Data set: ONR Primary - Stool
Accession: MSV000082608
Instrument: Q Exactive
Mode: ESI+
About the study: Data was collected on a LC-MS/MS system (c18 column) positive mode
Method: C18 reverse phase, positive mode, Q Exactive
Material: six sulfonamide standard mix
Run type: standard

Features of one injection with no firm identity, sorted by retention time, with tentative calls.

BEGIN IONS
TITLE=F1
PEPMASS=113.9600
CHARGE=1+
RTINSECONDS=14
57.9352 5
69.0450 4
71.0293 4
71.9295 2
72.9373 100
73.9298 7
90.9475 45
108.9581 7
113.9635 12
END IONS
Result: Reads as inorganic or metal-containing ion. Confidence 0.80.

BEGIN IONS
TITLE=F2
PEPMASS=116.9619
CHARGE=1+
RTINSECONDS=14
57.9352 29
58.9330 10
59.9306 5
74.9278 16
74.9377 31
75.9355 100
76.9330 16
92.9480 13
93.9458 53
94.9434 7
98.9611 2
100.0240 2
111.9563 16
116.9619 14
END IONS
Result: Reads as inorganic or metal-containing ion. Confidence 0.80.

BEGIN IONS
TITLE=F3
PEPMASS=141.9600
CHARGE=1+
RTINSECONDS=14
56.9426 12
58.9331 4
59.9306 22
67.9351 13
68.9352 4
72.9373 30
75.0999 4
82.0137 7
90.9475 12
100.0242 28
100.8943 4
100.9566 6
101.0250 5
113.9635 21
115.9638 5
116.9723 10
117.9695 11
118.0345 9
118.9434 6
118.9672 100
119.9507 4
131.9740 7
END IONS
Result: Reads as inorganic or metal-containing ion. Confidence 0.80.

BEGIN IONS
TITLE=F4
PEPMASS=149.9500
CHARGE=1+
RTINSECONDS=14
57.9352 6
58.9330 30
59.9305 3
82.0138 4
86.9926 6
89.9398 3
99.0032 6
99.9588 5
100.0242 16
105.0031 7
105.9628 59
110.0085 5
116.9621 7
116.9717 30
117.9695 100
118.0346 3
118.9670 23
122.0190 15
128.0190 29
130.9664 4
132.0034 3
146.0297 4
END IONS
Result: Reads as inorganic or metal-containing ion. Confidence 0.80.

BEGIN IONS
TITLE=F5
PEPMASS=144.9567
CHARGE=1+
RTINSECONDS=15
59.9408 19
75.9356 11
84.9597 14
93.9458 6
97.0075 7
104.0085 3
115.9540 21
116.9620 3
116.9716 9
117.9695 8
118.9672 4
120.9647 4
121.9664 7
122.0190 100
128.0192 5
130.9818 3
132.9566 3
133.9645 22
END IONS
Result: Reads as inorganic or metal-containing ion. Confidence 0.80.

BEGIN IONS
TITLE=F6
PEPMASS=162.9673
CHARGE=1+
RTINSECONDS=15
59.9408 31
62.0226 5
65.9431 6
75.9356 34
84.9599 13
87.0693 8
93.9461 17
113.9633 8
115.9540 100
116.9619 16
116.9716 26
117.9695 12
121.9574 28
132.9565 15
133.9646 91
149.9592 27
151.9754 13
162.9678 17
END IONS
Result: Reads as inorganic or metal-containing ion. Confidence 0.80.

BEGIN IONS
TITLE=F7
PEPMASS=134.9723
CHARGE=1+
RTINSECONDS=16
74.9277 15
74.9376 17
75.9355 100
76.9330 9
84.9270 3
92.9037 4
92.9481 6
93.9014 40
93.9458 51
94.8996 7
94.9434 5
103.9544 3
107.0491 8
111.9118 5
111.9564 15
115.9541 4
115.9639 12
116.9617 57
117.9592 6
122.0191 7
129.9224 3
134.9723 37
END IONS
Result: Reads as inorganic or metal-containing ion. Confidence 0.80.

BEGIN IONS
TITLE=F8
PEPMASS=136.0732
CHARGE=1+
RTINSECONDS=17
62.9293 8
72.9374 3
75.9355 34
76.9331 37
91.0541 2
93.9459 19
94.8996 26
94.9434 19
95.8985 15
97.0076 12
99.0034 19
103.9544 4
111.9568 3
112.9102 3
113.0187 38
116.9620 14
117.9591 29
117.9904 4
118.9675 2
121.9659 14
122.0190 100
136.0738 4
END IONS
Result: Composition C6H11NNaO+; not identified further. This ion alone may not settle the call. Some main peaks are unassigned, so the spectrum may be mixed.

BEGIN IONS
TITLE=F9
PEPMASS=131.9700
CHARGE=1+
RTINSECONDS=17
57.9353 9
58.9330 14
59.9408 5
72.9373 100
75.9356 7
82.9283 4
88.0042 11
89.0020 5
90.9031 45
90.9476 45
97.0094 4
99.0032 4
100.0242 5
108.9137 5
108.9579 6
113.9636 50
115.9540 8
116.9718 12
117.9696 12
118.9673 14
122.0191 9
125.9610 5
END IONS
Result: Reads as inorganic or metal-containing ion. Confidence 0.80.

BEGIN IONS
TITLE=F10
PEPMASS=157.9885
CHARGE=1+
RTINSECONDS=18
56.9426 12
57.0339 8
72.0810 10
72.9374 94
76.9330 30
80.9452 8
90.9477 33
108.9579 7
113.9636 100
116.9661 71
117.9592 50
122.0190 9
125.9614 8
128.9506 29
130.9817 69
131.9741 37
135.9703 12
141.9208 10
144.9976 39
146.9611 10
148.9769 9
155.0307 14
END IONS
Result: Reads as inorganic or metal-containing ion. Confidence 0.80.

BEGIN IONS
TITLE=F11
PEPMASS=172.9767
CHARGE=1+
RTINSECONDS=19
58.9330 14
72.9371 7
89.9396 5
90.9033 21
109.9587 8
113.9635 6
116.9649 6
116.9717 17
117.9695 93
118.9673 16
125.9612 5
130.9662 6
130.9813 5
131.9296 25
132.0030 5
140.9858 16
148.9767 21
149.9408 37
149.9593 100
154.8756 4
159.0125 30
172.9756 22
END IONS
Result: Reads as inorganic or metal-containing ion. Confidence 0.80.

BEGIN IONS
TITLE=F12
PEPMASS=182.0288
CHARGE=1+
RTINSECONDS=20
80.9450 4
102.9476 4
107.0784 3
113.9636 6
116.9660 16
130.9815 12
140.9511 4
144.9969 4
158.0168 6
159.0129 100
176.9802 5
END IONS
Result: Reads as inorganic or metal-containing ion. A better scan would help confirm this. Confidence 0.78.

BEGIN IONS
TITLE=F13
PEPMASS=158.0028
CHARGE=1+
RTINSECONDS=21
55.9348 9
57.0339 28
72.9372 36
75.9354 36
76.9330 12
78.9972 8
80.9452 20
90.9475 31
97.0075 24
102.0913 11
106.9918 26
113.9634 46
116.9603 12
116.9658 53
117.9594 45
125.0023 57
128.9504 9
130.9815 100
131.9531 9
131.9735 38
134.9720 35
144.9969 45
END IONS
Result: Reads as inorganic or metal-containing ion. Confidence 0.80.

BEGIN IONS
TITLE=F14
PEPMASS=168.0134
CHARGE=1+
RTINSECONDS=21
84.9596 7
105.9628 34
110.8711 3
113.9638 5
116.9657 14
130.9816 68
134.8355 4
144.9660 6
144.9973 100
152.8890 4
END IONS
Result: Reads as inorganic or metal-containing ion. A better scan would help confirm this. Confidence 0.78.

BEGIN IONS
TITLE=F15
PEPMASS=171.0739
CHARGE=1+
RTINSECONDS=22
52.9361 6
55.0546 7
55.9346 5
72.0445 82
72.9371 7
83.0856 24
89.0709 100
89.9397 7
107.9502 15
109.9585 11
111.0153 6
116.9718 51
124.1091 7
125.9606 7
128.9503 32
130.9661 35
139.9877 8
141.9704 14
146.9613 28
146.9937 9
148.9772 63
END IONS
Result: Not annotated.
